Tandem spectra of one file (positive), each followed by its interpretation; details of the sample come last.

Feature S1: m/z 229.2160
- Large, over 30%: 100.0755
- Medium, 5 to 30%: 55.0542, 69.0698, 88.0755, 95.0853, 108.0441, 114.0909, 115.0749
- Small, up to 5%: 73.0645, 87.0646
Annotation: Fragments with one fitting formula: 115.0749 C6H11O2+, 69.0698 C5H9+, 55.0542 C4H7+. Formula: undetermined. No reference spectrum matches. Retention 0.2 min.

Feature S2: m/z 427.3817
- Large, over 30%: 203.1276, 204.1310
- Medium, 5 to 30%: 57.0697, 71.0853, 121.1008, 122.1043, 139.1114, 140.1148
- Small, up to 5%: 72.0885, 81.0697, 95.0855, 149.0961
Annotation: Fragments with one fitting formula: 139.1114 C9H15O+, 121.1008 C9H13+, 71.0853 C5H11+, 57.0697 C4H9+. Formula: undetermined. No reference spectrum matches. Retention 0.0 min.

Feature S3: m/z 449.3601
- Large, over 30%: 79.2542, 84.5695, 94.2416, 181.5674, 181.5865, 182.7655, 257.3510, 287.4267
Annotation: Ion formula probably C26H50NaO4+. Another ion of the same compound would help confirm this. Much of the strong signal is not assigned to this ion. Retention 0.8 min.

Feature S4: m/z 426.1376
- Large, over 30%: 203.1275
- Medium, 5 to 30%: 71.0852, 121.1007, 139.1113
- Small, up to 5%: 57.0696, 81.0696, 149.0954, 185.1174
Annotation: Fragments with one fitting formula: 139.1113 C9H15O+, 121.1007 C9H13+, 71.0852 C5H11+. Ranked ion formulas (unconfirmed): C17H25NNaO10+, score 0.49; C23H24NO5S+, score 0.27. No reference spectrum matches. Retention 0.4 min.

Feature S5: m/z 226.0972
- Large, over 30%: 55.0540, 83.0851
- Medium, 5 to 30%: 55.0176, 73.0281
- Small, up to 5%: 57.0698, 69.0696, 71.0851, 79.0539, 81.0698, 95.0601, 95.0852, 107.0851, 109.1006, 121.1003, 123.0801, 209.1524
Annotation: Fragments with one fitting formula: 83.0851 C6H11+, 55.0540 C4H7+, 55.0176 C3H3O+. Formula: undetermined. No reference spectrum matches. Retention 0.7 min.

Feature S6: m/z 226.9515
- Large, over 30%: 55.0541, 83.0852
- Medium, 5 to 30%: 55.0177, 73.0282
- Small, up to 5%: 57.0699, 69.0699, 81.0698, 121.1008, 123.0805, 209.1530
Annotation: Formula: undetermined. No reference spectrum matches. Retention 1.2 min.

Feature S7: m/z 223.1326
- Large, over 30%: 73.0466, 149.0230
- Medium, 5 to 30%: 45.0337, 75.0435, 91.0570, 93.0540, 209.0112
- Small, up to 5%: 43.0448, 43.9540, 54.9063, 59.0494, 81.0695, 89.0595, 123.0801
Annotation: Fragments with one fitting formula: 93.0540 C3H9O3+, 75.0435 C3H7O2+, 45.0337 C2H5O+. Formula: undetermined. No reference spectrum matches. Retention 1.2 min.

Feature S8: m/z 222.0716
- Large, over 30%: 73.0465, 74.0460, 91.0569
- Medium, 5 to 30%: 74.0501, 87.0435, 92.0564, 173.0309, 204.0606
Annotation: Neutral losses: H2O to 204.0606. Fragments with one fitting formula: 87.0435 C4H7O2+. Formula: undetermined. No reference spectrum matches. Retention 0.6 min.

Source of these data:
Organism or sample type: Homo sapiens
Instrument: Orbitrap Eclipse
Sample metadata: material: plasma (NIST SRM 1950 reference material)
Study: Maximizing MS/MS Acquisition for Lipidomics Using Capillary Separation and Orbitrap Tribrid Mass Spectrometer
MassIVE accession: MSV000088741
